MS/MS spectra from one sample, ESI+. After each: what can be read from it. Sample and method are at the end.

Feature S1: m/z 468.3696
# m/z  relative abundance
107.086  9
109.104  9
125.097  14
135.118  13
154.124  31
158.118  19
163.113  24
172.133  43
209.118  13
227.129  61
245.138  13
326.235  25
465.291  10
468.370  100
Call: Candidate ion formulas, none certain: C27H50NO5+, score 0.69. If C27H50NO5+: fragment formulas: 326.235 C18H32NO4+, 245.138 C12H21O5+, 227.129 C12H19O4+, 209.118 C12H17O3+, 172.133 C9H18NO2+, 163.113 C11H15O+, 158.118 C8H16NO2+, 154.124 C9H16NO+, 135.118 C10H15+, 125.097 C8H13O+, 107.086 C8H11+. tR 316 s.

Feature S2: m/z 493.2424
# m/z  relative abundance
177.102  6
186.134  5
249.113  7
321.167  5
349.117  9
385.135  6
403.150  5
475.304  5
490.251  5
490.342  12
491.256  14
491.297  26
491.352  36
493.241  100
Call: Unknown. tR 318 s.

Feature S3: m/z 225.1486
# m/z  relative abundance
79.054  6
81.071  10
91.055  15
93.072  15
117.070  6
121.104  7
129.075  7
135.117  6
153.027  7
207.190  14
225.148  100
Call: Ion formula probably C13H21O3+. tR 221 s.

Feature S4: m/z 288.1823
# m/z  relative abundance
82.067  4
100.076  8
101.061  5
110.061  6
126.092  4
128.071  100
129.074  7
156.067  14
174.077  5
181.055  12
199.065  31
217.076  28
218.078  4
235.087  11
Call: C14H26NO5+; most likely C14H25NO5 as [M+H]+. No structure assigned. Confidence 0.76. tR 188 s.
Ranked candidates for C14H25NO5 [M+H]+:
CC(C)(C)OC(=O)N1CCCC(C(=O)OCCCO)C1 (in silico) (9%)
COCCOC(=O)C1CCCN(C(=O)OC(C)(C)C)C1 (in silico) (5%)
something else (86%)
Peak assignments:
m/z 174.077 C7H12NO4+
m/z 156.067 C7H10NO3+
m/z 128.071 C6H10NO2+
m/z 126.092 C7H12NO+
m/z 110.061 C6H8NO+
m/z 101.061 C5H9O2+
m/z 100.076 C5H10NO+

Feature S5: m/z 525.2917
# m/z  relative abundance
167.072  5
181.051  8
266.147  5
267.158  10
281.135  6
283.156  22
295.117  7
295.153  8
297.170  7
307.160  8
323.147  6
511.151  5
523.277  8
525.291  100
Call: Ion formula probably C22H46NaO12+. This ion alone may not settle the call. tR 198 s.

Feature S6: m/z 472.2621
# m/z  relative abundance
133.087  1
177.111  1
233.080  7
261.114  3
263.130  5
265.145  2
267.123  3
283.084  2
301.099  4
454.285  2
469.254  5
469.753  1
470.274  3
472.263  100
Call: No annotation. tR 229 s.

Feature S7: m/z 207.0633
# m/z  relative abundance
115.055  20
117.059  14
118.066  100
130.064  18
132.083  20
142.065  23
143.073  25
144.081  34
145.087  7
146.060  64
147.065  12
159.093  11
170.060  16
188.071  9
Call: Not annotated. tR 60 s.

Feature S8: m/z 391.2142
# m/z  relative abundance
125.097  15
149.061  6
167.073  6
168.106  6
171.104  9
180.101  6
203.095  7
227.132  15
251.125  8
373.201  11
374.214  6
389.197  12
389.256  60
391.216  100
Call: By mass alone: 125.097 C8H13O+. tR 251 s.

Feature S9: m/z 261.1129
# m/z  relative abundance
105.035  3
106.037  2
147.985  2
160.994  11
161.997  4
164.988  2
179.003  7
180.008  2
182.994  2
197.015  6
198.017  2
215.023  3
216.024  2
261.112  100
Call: Ion formula probably C13H18NaO4+. This ion alone may not settle the call. tR 273 s.

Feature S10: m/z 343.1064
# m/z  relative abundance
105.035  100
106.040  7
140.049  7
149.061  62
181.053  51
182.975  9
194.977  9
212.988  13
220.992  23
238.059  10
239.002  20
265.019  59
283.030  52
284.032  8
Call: C15H19O9+; most likely C15H18O9 as [M+H]+. No structure assigned. Much of the strong signal is not assigned to this ion. tR 225 s.

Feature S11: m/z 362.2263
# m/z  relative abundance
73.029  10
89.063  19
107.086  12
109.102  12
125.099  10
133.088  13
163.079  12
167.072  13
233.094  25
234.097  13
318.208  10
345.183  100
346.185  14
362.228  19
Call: By mass alone: 109.102 C8H13+, 73.029 C3H5O2+. tR 217 s.

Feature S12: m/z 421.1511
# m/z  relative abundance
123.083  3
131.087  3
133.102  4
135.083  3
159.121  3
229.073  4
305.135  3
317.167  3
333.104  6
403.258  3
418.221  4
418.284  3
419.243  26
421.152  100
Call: By mass alone: 133.102 C10H13+, 131.087 C10H11+. tR 270 s.

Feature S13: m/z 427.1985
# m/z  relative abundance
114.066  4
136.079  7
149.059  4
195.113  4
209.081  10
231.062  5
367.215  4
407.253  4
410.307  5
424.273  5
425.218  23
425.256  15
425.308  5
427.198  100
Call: Not annotated. tR 263 s.

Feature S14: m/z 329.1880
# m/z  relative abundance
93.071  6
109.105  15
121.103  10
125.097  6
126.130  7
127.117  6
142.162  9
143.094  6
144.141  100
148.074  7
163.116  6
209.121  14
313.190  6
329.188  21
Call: By mass alone: 121.103 C9H13+, 93.071 C7H9+. tR 262 s.

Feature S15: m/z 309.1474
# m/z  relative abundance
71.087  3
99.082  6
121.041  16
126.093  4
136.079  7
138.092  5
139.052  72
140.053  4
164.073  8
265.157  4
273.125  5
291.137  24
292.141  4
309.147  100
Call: C15H21N2O5+; most likely C15H20N2O5 as [M+H]+. No structure assigned. Confidence 0.83. tR 207 s.
Peak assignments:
m/z 309.147 precursor
m/z 291.137 C15H19N2O4+
m/z 273.125 C15H17N2O3+
m/z 265.157 C14H21N2O3+
m/z 139.052 C6H7N2O2+
m/z 138.092 C8H12NO+
m/z 126.093 C7H12NO+
m/z 121.041 C6H5N2O+
m/z 99.082 C6H11O+

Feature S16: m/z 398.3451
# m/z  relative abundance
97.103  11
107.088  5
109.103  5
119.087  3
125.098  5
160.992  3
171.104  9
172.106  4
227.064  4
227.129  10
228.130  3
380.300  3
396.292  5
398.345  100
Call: By mass alone: 125.098 C8H13O+, 119.087 C9H11+. tR 287 s.

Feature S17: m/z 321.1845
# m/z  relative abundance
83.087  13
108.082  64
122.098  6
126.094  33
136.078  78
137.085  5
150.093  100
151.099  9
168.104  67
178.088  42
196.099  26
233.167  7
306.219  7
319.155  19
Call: Ion formula probably C17H25N2O4+. This scan alone may not settle the call. Much of the strong signal is not assigned to this ion. tR 238 s.

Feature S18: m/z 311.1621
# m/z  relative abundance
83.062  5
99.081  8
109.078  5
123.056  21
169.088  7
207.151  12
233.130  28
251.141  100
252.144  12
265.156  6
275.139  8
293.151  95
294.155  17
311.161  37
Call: C15H23N2O5+; most likely C15H22N2O5 as [M+H]+. No structure assigned. Confidence 0.71. tR 194 s.
Peak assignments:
m/z 311.161 precursor
m/z 293.151 C15H21N2O4+
m/z 275.139 C15H19N2O3+
m/z 265.156 C14H21N2O3+
m/z 251.141 C13H19N2O3+
m/z 233.130 C13H17N2O2+
m/z 207.151 C12H19N2O+
m/z 169.088 C9H13O3+
m/z 123.056 C6H7N2O+
m/z 109.078 C6H9N2+
m/z 99.081 C6H11O+

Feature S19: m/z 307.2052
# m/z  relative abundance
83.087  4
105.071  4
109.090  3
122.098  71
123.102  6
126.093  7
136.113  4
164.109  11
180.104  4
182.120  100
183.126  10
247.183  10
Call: Neutral losses: C2H4O2 to 247.183. By mass alone: 126.093 C7H12NO+, 122.098 C8H12N+. tR 262 s.

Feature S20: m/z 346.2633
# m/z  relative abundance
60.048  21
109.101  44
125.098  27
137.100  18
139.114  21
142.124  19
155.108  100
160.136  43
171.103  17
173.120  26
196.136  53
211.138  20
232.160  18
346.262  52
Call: By mass alone: 155.108 C9H15O2+, 142.124 C8H16NO+, 109.101 C8H13+. tR 244 s.

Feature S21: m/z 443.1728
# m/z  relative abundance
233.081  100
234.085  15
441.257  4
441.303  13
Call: [2M+Na]+ of C11H14O4; best candidate, uncertain: 2-(2-Hydroxyethoxy)ethyl benzoate, O=C(OCCOCCO)c1ccccc1. This ion alone may not settle the call. Confidence 0.53. tR 229 s.
Peak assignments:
m/z 233.081 C13H13O4+

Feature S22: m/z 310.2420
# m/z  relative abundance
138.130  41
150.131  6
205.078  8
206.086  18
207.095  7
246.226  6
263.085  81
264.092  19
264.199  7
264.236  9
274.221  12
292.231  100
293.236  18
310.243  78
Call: Neutral losses: H2O to 292.231, 2 H2O to 274.221. tR 245 s.

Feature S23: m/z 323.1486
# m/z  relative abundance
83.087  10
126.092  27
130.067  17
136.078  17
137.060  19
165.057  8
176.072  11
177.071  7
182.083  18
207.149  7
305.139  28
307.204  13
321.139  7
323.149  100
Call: Neutral losses: H2O to 305.139. By mass alone: 83.087 C6H11+. tR 198 s.

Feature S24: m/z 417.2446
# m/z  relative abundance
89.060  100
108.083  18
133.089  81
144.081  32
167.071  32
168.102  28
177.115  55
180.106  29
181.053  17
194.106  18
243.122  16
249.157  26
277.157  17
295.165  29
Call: By mass alone: 89.060 C4H9O2+. tR 223 s.

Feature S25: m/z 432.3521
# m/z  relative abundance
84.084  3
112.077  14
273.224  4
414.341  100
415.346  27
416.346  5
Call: Tentatively CC1CNC2C(C)C3C(CC4C5CCC6CC(O)CCC6(C)C5CCC43C)OC2(O)C1 or a related isomer (C27H45NO3, [M+H]+). Confidence 0.51. tR 266 s.
Ranked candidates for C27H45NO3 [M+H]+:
CC1CNC2C(C)C3C(CC4C5CCC6CC(O)CCC6(C)C5CCC43C)OC2(O)C1 (35%)
CC1CNC2(CC1O)OC1CC3C4CCC5CC(O)CCC5(C)C4CCC3(C)C1C2C (6%)
Peimine, CC1CCC2N(C1)CC1C3CC4C(CC(O)C5CC(O)CCC54C)C3CCC1C2(C)O (3%)
something else (56%)
Peak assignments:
m/z 414.341 C27H44NO2+
m/z 273.224 C19H29O+
m/z 112.077 C6H10NO+

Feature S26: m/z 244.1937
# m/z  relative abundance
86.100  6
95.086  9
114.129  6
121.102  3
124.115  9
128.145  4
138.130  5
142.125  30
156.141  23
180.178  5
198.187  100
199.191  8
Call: C13H26NO3+; most likely C13H25NO3 as [M+H]+. No structure assigned. This scan alone may not settle the call. Confidence 0.84. tR 218 s.
Peak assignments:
m/z 198.187 C12H24NO+
m/z 128.145 C8H18N+
m/z 114.129 C7H16N+
m/z 95.086 C7H11+

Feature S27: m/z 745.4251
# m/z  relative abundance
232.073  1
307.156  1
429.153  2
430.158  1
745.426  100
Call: Ion formula probably C32H66NaO17+. This ion alone may not settle the call. tR 217 s.

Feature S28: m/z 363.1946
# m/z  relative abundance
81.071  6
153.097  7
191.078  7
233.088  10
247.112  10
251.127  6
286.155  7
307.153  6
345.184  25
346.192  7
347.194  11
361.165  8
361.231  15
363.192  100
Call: Neutral losses: H2O to 345.184. By mass alone: 81.071 C6H9+. tR 219 s.

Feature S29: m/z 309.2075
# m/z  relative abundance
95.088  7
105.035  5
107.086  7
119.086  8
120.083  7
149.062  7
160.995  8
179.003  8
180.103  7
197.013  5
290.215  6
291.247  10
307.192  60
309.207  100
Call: By mass alone: 119.086 C9H11+, 107.086 C8H11+. Candidate ion formulas, none certain: C18H29O4+, score 0.26. tR 272 s.

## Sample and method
Species: Homo sapiens
MS platform: maXis
Study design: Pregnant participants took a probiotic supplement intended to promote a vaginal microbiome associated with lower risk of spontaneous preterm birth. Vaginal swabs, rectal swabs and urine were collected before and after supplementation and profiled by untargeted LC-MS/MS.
Treatment: before probiotic supplement
Material: rectal swab
Clinical group: pregnant
Method: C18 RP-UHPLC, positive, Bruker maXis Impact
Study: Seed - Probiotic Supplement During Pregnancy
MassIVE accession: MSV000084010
